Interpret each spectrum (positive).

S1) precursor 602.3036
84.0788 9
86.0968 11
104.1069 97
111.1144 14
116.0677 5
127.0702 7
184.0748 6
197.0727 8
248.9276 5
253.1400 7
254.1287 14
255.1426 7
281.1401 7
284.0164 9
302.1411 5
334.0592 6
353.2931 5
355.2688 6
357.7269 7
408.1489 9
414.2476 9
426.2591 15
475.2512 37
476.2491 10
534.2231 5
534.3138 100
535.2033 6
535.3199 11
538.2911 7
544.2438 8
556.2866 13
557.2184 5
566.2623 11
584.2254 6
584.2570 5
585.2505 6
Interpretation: Small ions: 104.1069 C5H14NO+, 86.0968 C5H12N+. No formula scored well. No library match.

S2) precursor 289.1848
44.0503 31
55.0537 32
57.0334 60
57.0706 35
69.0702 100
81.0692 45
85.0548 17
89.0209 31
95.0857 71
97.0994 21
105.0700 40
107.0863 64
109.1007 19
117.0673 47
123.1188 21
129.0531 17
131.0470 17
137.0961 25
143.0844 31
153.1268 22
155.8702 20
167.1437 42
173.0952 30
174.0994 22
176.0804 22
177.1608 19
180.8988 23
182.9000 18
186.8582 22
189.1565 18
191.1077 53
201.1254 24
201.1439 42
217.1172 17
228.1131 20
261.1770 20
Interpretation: Small ions: 95.0857 C7H11+, 69.0702 C5H9+, 57.0334 C3H5O+. No formula scored well. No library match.

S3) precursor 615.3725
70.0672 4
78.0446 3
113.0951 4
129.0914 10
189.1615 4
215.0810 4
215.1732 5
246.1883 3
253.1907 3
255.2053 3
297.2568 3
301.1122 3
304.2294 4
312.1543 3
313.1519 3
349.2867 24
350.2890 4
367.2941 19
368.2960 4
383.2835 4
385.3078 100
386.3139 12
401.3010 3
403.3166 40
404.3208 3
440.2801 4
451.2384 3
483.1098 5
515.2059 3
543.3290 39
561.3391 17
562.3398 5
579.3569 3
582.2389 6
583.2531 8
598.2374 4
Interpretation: C32H55O11+; most likely C32H54O11 as [M+H]+. No structure assigned. Likely class: Steroids and steroid derivatives.

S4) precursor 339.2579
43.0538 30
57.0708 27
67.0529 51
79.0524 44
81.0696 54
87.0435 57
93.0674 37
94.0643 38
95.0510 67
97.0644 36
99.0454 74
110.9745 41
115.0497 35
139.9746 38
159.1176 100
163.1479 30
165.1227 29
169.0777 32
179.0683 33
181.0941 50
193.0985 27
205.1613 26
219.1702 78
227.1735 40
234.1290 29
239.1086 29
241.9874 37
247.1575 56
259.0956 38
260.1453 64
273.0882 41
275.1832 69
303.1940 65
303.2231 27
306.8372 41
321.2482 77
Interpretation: Losses from the precursor: H2O to 321.2482. Small ions: 94.0643 C6H8N+, 87.0435 C4H7O2+, 81.0696 C6H9+. No formula scored well. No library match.

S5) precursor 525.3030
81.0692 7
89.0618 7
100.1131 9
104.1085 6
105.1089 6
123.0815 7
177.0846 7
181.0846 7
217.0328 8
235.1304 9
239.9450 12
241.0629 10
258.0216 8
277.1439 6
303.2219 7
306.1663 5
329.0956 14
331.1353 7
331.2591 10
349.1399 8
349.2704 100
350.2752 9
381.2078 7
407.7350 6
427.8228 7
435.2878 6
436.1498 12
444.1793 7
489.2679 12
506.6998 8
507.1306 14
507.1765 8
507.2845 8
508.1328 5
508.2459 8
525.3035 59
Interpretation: Losses from the precursor: C6H8O6 to 349.2704. Small ions: 81.0692 C6H9+. No formula scored well. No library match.

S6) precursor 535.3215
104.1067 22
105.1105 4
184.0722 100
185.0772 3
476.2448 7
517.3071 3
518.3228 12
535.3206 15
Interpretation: Small ions: 104.1067 C5H14NO+. No formula scored well. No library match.

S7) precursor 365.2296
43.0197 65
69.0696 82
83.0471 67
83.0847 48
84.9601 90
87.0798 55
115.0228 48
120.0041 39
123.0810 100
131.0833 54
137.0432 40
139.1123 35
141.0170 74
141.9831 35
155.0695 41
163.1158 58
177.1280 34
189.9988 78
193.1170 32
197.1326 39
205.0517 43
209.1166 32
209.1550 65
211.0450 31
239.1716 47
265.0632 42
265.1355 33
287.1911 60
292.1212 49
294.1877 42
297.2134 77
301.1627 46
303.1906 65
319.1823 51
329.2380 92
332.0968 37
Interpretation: Small ions: 123.0810 C8H11O+, 83.0847 C6H11+, 69.0696 C5H9+. No formula scored well. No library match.

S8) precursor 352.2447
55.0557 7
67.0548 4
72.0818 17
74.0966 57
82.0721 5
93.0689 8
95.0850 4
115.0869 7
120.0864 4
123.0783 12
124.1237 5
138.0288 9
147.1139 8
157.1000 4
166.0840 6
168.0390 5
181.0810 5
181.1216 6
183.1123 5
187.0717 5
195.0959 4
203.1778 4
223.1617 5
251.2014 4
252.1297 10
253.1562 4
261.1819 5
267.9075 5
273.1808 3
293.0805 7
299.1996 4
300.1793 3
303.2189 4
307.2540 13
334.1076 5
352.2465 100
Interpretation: Small ions: 138.0288 C5H4N3O2+, 93.0689 C7H9+, 74.0966 C4H12N+. No formula scored well. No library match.

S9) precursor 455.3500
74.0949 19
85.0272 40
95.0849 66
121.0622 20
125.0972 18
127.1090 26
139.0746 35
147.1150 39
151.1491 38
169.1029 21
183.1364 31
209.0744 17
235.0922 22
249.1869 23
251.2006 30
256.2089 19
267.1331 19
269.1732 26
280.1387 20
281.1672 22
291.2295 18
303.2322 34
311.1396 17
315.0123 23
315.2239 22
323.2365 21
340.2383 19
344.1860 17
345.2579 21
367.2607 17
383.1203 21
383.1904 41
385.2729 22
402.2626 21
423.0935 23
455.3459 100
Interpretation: Small ions: 95.0849 C7H11+. No formula scored well. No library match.

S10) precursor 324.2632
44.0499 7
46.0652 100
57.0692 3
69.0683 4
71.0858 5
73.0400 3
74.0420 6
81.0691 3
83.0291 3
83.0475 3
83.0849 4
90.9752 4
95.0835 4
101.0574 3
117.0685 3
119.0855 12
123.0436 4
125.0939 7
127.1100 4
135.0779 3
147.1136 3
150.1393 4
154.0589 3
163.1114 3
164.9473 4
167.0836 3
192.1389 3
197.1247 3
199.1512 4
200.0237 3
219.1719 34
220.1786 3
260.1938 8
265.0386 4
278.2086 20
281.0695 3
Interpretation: Small ions: 119.0855 C9H11+, 46.0652 C2H8N+, 44.0499 C2H6N+. Tentative formulas, best first: C18H34N3O2+ 0.37. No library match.

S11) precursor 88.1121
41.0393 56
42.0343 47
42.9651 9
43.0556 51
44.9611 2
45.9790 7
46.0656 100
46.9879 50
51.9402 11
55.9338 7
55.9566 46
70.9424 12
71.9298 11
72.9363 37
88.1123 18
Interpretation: Losses from the precursor: C3H6 to 46.0656, C2H7N to 43.0556. C5H14N+; most likely C5H13N as [M+H]+. No structure assigned.

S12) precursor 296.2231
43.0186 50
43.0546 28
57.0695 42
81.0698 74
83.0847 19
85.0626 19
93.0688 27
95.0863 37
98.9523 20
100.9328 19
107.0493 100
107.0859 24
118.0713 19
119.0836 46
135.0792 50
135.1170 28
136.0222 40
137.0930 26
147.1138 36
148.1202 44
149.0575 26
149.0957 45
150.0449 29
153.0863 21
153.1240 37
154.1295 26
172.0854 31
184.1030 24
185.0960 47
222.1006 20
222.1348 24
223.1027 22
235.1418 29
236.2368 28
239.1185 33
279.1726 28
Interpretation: Small ions: 107.0493 C7H7O+, 81.0698 C6H9+, 43.0186 C2H3O+. No formula scored well. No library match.

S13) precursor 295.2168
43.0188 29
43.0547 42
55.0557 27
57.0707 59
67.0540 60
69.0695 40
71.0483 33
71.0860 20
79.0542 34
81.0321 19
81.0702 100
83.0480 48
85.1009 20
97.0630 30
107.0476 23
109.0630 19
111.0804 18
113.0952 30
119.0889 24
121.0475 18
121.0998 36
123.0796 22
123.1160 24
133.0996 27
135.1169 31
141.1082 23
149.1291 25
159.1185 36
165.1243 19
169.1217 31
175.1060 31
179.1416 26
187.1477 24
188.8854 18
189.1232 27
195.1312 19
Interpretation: Small ions: 81.0702 C6H9+, 67.0540 C5H7+, 43.0547 C3H7+. No formula scored well. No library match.

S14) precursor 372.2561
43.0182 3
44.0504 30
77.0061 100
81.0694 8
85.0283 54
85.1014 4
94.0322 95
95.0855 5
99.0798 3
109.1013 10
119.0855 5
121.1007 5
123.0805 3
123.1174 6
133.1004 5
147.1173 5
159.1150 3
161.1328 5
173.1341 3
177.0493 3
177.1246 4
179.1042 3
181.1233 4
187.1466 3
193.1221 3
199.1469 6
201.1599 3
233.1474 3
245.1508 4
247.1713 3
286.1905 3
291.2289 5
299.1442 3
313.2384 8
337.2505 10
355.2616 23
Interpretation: Small ions: 109.1013 C8H13+, 85.0283 C4H5O2+, 81.0694 C6H9+. Tentative formulas, best first: C20H38NO3S+ 0.81. If right, neutral C20H37NO3S, [M+H]+. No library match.

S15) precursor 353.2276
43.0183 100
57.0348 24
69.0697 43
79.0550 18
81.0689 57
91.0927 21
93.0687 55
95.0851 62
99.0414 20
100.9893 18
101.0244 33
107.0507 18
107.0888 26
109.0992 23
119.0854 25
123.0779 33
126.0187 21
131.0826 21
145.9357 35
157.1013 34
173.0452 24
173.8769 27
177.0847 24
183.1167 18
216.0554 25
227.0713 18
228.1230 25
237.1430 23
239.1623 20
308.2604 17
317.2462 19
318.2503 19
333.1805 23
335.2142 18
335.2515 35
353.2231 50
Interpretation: Small ions: 95.0851 C7H11+, 69.0697 C5H9+, 43.0183 C2H3O+. No formula scored well. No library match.

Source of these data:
Source: Homo sapiens
Mass spectrometer: 6545 Q-TOF LC/MS
Study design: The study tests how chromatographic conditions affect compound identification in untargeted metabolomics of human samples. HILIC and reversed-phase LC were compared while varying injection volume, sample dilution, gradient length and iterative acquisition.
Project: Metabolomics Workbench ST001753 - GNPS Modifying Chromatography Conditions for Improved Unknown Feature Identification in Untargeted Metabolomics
